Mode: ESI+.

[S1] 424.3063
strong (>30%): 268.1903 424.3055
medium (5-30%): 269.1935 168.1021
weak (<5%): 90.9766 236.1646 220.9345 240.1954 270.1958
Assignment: Tentative formulas, best first: C24H42NO5+ (64% of fragment height). Assuming C24H42NO5+: main product ions: 268.1903 C15H26NO3+, 168.1021 C9H14NO2+. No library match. RT = 272 s

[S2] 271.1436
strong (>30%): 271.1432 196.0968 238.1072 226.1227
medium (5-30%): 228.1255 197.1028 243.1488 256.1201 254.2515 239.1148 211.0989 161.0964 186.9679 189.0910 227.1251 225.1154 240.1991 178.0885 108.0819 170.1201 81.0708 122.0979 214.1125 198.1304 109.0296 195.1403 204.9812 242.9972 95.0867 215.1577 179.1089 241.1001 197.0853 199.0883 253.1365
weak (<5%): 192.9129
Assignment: Ion formula probably C16H19N2O2+. RT = 273 s

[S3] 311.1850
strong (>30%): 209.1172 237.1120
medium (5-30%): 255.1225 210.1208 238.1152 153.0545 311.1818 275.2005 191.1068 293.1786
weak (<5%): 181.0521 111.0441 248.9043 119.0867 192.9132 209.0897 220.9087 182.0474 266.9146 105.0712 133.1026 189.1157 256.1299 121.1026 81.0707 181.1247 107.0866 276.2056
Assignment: Ion formula probably C17H27O5+. A better scan would help confirm this. RT = 273 s.
Assigned peaks: 111.0441 C6H7O2+; 153.0545 C8H9O3+; 191.1068 C12H15O2+; 209.1172 C12H17O3+; 237.1120 C13H17O4+ loss of C4H10O; 255.1225 C13H19O5+ loss of C4H8; 311.1818 C17H27O5+ precursor

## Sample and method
Organism or sample type: Zea mays with Bacillus subtilis
Instrument: Q-Exactive
Study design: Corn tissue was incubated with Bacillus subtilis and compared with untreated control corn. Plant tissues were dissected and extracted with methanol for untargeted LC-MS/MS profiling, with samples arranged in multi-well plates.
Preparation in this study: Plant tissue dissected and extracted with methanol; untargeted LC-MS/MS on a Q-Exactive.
Treatment: Bacillus subtilis inoculation
Extract: methanol
Material: corn plant tissue
Dataset: Corn-Bacillus Interaction V
Accession: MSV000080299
